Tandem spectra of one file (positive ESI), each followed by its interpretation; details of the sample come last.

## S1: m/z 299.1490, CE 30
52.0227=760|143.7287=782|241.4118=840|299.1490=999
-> Best ion formula, uncertain: C15H23O6+. Another ion of the same compound would help confirm this. Much of the strong signal is not assigned to this ion. The spectrum may be mixed. Retention 29.1 min.

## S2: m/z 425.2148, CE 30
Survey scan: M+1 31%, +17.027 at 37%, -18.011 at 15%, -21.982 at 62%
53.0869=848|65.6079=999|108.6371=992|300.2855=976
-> Best ion formula, uncertain: C20H34NaO8+. Another ion of the same compound would help confirm this. Much of the strong signal is not assigned to this ion. Retention 29.1 min.

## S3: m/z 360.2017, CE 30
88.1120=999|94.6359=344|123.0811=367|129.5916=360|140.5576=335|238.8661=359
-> Best ion formula, uncertain: C17H30NO7+. This scan alone may not settle the call. Much of the strong signal is not assigned to this ion. The spectrum may be mixed. Retention 29.1 min.

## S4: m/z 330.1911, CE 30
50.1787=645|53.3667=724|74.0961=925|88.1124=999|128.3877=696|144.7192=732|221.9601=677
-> Best ion formula, uncertain: C16H28NO6+. Much of the strong signal is not assigned to this ion. The spectrum may be mixed. Retention 29.1 min.

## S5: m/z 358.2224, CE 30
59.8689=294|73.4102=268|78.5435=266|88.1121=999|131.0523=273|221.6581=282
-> Best ion formula, uncertain: C18H32NO6+. This scan alone may not settle the call. Much of the strong signal is not assigned to this ion. The spectrum may be mixed. Retention 29.1 min.

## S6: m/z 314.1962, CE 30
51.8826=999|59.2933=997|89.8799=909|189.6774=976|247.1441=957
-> Best ion formula, uncertain: C16H28NO5+. This scan alone may not settle the call. Much of the strong signal is not assigned to this ion. The spectrum may be mixed. Retention 29.1 min.

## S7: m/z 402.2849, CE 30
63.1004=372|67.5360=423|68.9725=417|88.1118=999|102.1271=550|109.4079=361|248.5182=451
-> Best ion formula, uncertain: C21H40NO6+. Much of the strong signal is not assigned to this ion. The spectrum may be mixed. Retention 29.1 min.

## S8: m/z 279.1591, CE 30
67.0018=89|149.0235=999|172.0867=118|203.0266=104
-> C16H23O4+; most likely C16H22O4 as [M+H]+. No structure assigned. Class: Benzene and substituted derivatives. Estimated probability 0.70. The spectrum may be mixed. Retention 29.1 min.
Fragment ions: m/z 67.0018 H3O4+; m/z 149.0235 C8H5O3+
Ranked candidates for C16H22O4 [M+H]+: Dibutyl phthalate, CCCCOC(=O)c1ccccc1C(=O)OCCCC 26%; Octyl hydrogen phthalate, CCCCCCCCOC(=O)c1ccccc1C(=O)O 4%; Diisobutyl phthalate, CC(C)COC(=O)c1ccccc1C(=O)OCC(C)C 4%; other 66%

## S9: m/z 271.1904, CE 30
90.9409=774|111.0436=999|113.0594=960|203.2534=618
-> Best ion formula, uncertain: C15H27O4+. Estimated probability 0.86. The spectrum may be mixed. Retention 29.1 min.
Fragment ions: m/z 111.0436 C6H7O2+; m/z 113.0594 C6H9O2+

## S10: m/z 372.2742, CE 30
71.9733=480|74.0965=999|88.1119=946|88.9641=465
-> Composition C20H38NO5+; not identified further. This scan alone may not settle the call. Estimated probability 0.93. The spectrum may be mixed. Retention 29.1 min.
Fragment ions: m/z 74.0965 C4H12N+; m/z 88.1119 C5H14N+

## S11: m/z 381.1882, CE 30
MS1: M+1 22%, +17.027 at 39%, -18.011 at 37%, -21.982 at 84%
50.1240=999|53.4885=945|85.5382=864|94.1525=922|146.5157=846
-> Best ion formula, uncertain: C18H30NaO7+. Another ion of the same compound would help confirm this. Much of the strong signal is not assigned to this ion. Retention 29.1 min.

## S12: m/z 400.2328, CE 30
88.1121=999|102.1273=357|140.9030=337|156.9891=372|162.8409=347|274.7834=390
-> Best ion formula, uncertain: C20H34NO7+. This scan alone may not settle the call. Much of the strong signal is not assigned to this ion. The spectrum may be mixed. Retention 29.1 min.

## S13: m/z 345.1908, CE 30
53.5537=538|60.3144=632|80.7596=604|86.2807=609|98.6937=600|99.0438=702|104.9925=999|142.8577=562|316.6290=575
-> Best ion formula, uncertain: C17H29O7+. Another ion of the same compound would help confirm this. Much of the strong signal is not assigned to this ion. The spectrum may be mixed. Retention 29.1 min.

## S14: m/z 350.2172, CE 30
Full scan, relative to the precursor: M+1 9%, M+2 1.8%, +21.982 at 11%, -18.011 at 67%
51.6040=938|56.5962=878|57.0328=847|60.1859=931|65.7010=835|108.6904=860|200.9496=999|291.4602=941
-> Best ion formula, uncertain: C16H32NO7+. This scan alone may not settle the call. Much of the strong signal is not assigned to this ion. Retention 29.1 min.

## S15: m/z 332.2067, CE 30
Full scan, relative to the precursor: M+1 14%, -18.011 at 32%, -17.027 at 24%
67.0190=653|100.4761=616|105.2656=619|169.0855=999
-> Composition C16H30NO6+; not identified further. This scan alone may not settle the call. Retention 29.1 min.

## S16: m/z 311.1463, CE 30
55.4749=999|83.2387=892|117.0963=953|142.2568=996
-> Best ion formula, uncertain: C14H24NaO6+. Another ion of the same compound would help confirm this. Much of the strong signal is not assigned to this ion. The spectrum may be mixed. Retention 29.2 min.

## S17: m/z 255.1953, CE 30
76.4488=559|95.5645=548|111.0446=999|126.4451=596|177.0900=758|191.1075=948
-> Best ion formula, uncertain: C15H27O3+. Much of the strong signal is not assigned to this ion. The spectrum may be mixed. Retention 29.2 min.

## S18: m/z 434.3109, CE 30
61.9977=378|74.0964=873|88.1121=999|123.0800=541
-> Best ion formula, uncertain: C22H44NO7+. Another ion of the same compound would help confirm this. Estimated probability 0.79. The spectrum may be mixed. Retention 29.2 min.
Fragment ions: m/z 74.0964 C4H12N+; m/z 88.1121 C5H14N+; m/z 123.0800 C8H11O+

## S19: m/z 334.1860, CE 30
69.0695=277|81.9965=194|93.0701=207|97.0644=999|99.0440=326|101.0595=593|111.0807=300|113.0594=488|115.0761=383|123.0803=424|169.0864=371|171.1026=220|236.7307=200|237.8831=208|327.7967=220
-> C15H28NO7+; most likely C15H24O7 as [M+NH4]+. No structure assigned. Estimated probability 0.76. The spectrum may be mixed. Retention 29.2 min.
Fragment ions: m/z 69.0695 C5H9+; m/z 93.0701 C7H9+; m/z 97.0644 C6H9O+; m/z 99.0440 C5H7O2+; m/z 101.0595 C5H9O2+; m/z 111.0807 C7H11O+; m/z 113.0594 C6H9O2+; m/z 115.0761 C6H11O2+; m/z 123.0803 C8H11O+; m/z 169.0864 C9H13O3+

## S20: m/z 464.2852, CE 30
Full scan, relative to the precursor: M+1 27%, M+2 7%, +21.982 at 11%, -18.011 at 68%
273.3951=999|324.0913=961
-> Best ion formula, uncertain: C22H42NO9+. This scan alone may not settle the call. Much of the strong signal is not assigned to this ion. Retention 29.2 min.

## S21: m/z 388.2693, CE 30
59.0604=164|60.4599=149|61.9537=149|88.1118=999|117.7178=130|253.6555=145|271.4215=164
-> Best ion formula, uncertain: C20H38NO6+. This scan alone may not settle the call. Estimated probability 0.88. The spectrum may be mixed. Retention 29.2 min.
Fragment ions: m/z 88.1118 C5H14N+

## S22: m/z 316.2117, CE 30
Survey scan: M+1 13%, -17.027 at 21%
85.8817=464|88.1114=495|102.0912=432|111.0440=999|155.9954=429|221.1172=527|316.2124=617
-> Best ion formula, uncertain: C16H30NO5+. Estimated probability 0.74. Retention 29.2 min.
Fragment ions: m/z 88.1114 C5H14N+; m/z 102.0912 C5H12NO+; m/z 111.0440 C6H7O2+; m/z 221.1172 C13H17O3+ loss of C3H13NO2; m/z 316.2124 C16H30NO5+ precursor

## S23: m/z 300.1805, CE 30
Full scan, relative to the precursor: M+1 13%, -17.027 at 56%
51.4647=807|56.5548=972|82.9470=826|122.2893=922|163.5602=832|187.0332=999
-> Best ion formula, uncertain: C15H26NO5+. This scan alone may not settle the call. Much of the strong signal is not assigned to this ion. Retention 29.2 min.

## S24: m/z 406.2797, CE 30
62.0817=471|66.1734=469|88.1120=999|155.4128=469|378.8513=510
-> Best ion formula, uncertain: C20H40NO7+. This scan alone may not settle the call. Much of the strong signal is not assigned to this ion. The spectrum may be mixed. Retention 29.2 min.

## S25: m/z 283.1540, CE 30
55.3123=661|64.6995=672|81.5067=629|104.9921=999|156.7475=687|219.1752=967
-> Best ion formula, uncertain: C15H23O5+. Another ion of the same compound would help confirm this. Much of the strong signal is not assigned to this ion. The spectrum may be mixed. Retention 29.2 min.

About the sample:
Organism: Caenorhabditis elegans
Instrument: Thermo Orbitrap ID-X Tribrid
Study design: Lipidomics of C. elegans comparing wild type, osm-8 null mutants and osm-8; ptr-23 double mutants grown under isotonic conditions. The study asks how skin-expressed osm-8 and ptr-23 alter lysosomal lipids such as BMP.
Run details: material: whole worms (day 1 adults); method: positive mode lipidomics, C18; time: day 1 adult; genotype: osm-8(dr170) mutant; medium: NGM plates with OP50, 51 mM NaCl
Dataset: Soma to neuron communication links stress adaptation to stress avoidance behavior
